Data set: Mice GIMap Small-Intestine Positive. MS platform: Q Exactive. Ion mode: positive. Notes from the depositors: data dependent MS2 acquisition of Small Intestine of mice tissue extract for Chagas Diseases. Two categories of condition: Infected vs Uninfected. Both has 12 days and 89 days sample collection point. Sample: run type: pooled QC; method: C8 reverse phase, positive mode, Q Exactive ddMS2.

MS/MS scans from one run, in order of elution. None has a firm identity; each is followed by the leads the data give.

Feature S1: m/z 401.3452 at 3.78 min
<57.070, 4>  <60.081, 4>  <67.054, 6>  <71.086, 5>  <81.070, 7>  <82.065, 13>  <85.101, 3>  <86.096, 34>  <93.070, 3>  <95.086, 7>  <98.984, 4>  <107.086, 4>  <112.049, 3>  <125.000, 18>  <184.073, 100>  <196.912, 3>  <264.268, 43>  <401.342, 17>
Small ions: 95.086 C7H11+, 86.096 C5H12N+, 82.065 C5H8N+, 81.070 C6H9+, 71.086 C5H11+, 67.054 C5H7+. Formula: undetermined. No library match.

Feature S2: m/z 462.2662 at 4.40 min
<55.054, 8>[C4H7+]  <67.054, 9>[C5H7+]  <79.054, 7>[C6H7+]  <81.070, 13>[C6H9+]  <91.054, 9>[C7H7+]  <93.070, 13>[C7H9+]  <95.085, 14>[C7H11+]  <105.070, 20>[C8H9+]  <107.085, 16>[C8H11+]  <119.085, 18>[C9H11+]  <121.101, 8>[C9H13+]  <126.022, 93>[C2H8NO3S+]  <131.085, 9>[C10H11+]  <133.101, 13>[C10H13+]  <135.116, 6>[C10H15+]  <143.085, 8>[C11H11+]  <145.101, 15>[C11H13+]  <147.116, 11>[C11H15+]  <157.101, 18>[C12H13+]  <159.117, 22>[C12H15+]  <161.132, 11>[C12H17+]  <171.117, 10>[C13H15+]  <173.132, 10>[C13H17+]  <183.117, 9>[C14H15+]  <185.132, 13>[C14H17+]  <199.148, 15>[C15H19+]  <208.064, 15>[C7H14NO4S+]  <209.132, 17>[C16H17+]  <211.147, 6>[C16H19+]  <213.164, 14>[C16H21+]  <223.147, 6>[C17H19+]  <227.142, 12>[C16H19O+]  <227.179, 8>[C17H23+]  <319.242, 25>[C24H31+ loss of C2H9NO4S]  <337.252, 60>[C24H33O+ loss of C2H7NO3S]  <462.266, 100>[C26H40NO4S+ (precursor)]
Best ion formula, uncertain: C26H40NO4S+. Confidence 0.64.

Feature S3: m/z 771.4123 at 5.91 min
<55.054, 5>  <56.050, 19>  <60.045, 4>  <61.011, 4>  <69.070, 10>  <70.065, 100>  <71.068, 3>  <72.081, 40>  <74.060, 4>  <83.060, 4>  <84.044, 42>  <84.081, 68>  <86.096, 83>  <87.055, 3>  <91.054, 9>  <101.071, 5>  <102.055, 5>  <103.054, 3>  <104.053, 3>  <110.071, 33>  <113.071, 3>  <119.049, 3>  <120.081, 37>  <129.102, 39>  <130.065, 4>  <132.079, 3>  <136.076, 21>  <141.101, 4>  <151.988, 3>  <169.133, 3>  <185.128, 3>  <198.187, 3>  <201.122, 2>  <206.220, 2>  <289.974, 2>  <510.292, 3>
Small ions: 136.076 C8H10NO+, 129.102 C6H13N2O+, 120.081 C8H10N+, 110.071 C5H8N3+, 91.054 C7H7+, 86.096 C5H12N+, 84.081 C5H10N+, 84.044 C4H6NO+, 72.081 C4H10N+, 70.065 C4H8N+, 69.070 C5H9+, 56.050 C3H6N+, 55.054 C4H7+. Commonly read as 136.076 (tyrosine immonium), 120.081 (phenylalanine immonium), 110.071 (histidine immonium), though other structures fit. Formula: undetermined. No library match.

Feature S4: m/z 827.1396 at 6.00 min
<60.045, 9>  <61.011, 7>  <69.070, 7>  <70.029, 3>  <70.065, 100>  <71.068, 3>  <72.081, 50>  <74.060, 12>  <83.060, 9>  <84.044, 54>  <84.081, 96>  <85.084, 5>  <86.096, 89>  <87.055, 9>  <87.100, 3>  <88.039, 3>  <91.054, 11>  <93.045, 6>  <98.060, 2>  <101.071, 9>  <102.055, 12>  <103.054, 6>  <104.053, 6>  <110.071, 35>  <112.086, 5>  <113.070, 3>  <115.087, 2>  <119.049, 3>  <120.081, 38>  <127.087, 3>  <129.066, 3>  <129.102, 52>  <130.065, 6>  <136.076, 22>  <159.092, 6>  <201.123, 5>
Small ions: 159.092 C10H11N2+, 136.076 C8H10NO+, 130.065 C9H8N+, 129.102 C6H13N2O+, 120.081 C8H10N+, 110.071 C5H8N3+, 103.054 C8H7+, 102.055 C4H8NO2+, 101.071 C4H9N2O+, 93.045 C5H5N2+, 91.054 C7H7+, 87.055 C3H7N2O+, 86.096 C5H12N+, 84.081 C5H10N+, 84.044 C4H6NO+, 83.060 C4H7N2+, 74.060 C3H8NO+, 72.081 C4H10N+, 70.065 C4H8N+, 69.070 C5H9+, 60.045 C2H6NO+. Commonly read as 136.076 (tyrosine immonium), 120.081 (phenylalanine immonium), 110.071 (histidine immonium), though other structures fit. Formula: undetermined. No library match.

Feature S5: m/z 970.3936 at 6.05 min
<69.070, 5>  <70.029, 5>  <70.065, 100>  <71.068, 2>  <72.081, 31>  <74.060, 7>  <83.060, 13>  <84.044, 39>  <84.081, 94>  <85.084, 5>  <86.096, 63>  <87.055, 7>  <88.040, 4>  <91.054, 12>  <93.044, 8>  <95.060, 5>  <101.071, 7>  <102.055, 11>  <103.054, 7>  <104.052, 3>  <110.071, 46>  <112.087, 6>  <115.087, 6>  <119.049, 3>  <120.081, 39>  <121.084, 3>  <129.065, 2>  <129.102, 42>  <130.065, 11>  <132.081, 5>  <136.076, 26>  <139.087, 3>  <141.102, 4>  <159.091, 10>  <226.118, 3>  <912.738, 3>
Small ions: 159.091 C10H11N2+, 136.076 C8H10NO+, 132.081 C9H10N+, 130.065 C9H8N+, 129.102 C6H13N2O+, 120.081 C8H10N+, 115.087 C5H11N2O+, 112.087 C5H10N3+, 110.071 C5H8N3+, 103.054 C8H7+, 102.055 C4H8NO2+, 101.071 C4H9N2O+, 95.060 C5H7N2+, 93.044 C5H5N2+, 91.054 C7H7+, 87.055 C3H7N2O+, 86.096 C5H12N+, 84.081 C5H10N+, 84.044 C4H6NO+, 83.060 C4H7N2+, 74.060 C3H8NO+, 72.081 C4H10N+, 70.065 C4H8N+, 69.070 C5H9+. Commonly read as 136.076 (tyrosine immonium), 120.081 (phenylalanine immonium), 110.071 (histidine immonium), though other structures fit. Formula: undetermined. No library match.

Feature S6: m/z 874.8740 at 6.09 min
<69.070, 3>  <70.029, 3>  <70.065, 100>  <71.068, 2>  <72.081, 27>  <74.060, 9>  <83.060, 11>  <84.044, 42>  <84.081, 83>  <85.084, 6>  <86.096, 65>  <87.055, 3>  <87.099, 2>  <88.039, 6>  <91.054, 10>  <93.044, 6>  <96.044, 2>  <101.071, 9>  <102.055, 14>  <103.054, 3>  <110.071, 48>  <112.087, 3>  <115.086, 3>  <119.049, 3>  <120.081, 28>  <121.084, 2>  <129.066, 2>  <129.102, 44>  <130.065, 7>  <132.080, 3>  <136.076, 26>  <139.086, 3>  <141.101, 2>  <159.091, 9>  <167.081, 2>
Small ions: 159.091 C10H11N2+, 136.076 C8H10NO+, 130.065 C9H8N+, 129.102 C6H13N2O+, 120.081 C8H10N+, 110.071 C5H8N3+, 102.055 C4H8NO2+, 101.071 C4H9N2O+, 93.044 C5H5N2+, 91.054 C7H7+, 88.039 C3H6NO2+, 86.096 C5H12N+, 84.081 C5H10N+, 84.044 C4H6NO+, 83.060 C4H7N2+, 74.060 C3H8NO+, 72.081 C4H10N+, 70.065 C4H8N+. Commonly read as 136.076 (tyrosine immonium), 120.081 (phenylalanine immonium), 110.071 (histidine immonium), though other structures fit. Formula: undetermined. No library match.

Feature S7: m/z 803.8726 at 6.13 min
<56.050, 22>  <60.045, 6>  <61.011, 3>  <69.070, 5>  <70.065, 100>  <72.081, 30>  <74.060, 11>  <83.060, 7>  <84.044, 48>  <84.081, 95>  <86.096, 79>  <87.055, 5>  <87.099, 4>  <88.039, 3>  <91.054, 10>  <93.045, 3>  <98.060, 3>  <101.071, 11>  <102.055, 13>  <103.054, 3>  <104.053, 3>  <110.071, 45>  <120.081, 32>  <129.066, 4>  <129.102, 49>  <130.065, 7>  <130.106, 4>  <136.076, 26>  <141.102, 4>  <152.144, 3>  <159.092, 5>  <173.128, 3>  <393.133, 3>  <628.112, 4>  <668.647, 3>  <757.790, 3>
Small ions: 136.076 C8H10NO+, 130.065 C9H8N+, 129.102 C6H13N2O+, 120.081 C8H10N+, 110.071 C5H8N3+, 102.055 C4H8NO2+, 101.071 C4H9N2O+, 91.054 C7H7+, 86.096 C5H12N+, 84.081 C5H10N+, 84.044 C4H6NO+, 83.060 C4H7N2+, 74.060 C3H8NO+, 72.081 C4H10N+, 70.065 C4H8N+, 60.045 C2H6NO+, 56.050 C3H6N+. Commonly read as 136.076 (tyrosine immonium), 120.081 (phenylalanine immonium), 110.071 (histidine immonium), though other structures fit. Formula: undetermined. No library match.

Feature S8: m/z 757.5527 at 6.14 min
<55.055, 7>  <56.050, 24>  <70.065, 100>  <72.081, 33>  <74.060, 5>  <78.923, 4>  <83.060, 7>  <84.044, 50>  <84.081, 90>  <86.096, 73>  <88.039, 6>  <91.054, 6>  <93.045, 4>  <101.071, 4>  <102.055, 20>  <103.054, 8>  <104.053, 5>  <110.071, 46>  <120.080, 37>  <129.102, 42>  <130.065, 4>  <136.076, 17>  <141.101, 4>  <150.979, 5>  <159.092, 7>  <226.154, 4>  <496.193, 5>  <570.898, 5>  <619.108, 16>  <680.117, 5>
Small ions: 159.092 C10H11N2+, 136.076 C8H10NO+, 129.102 C6H13N2O+, 120.080 C8H10N+, 110.071 C5H8N3+, 103.054 C8H7+, 102.055 C4H8NO2+, 91.054 C7H7+, 88.039 C3H6NO2+, 86.096 C5H12N+, 84.081 C5H10N+, 84.044 C4H6NO+, 83.060 C4H7N2+, 72.081 C4H10N+, 70.065 C4H8N+, 56.050 C3H6N+, 55.055 C4H7+. Commonly read as 136.076 (tyrosine immonium), 120.080 (phenylalanine immonium), 110.071 (histidine immonium), though other structures fit. Candidate ion formulas, none certain: C37H73N8O8+, score 0.11. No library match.

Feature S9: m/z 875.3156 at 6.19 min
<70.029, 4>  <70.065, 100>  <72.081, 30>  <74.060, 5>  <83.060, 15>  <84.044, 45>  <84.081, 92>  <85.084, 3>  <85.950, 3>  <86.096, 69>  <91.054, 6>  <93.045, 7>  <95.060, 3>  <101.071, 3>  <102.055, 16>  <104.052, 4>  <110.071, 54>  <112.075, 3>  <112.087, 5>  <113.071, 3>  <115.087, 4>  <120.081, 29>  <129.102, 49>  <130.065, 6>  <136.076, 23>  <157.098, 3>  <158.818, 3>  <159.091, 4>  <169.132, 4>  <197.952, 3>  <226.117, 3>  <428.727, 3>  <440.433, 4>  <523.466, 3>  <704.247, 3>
Small ions: 136.076 C8H10NO+, 130.065 C9H8N+, 129.102 C6H13N2O+, 120.081 C8H10N+, 112.087 C5H10N3+, 110.071 C5H8N3+, 102.055 C4H8NO2+, 93.045 C5H5N2+, 91.054 C7H7+, 86.096 C5H12N+, 84.081 C5H10N+, 84.044 C4H6NO+, 83.060 C4H7N2+, 72.081 C4H10N+, 70.065 C4H8N+. Commonly read as 136.076 (tyrosine immonium), 120.081 (phenylalanine immonium), 110.071 (histidine immonium), though other structures fit. Formula: undetermined. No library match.

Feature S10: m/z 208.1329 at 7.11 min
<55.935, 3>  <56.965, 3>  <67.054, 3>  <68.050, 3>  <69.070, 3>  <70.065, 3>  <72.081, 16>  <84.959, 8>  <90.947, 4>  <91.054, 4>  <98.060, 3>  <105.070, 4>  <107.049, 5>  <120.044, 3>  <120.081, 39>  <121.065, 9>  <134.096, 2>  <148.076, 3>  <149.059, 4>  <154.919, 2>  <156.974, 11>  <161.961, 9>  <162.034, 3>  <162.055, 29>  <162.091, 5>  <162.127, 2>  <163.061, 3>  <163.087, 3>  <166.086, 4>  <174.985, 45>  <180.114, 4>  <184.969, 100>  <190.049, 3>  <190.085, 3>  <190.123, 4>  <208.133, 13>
Best ion formula, uncertain: C12H18NO2+. The call may need more than this one scan. Much of the strong signal is not assigned to this ion.
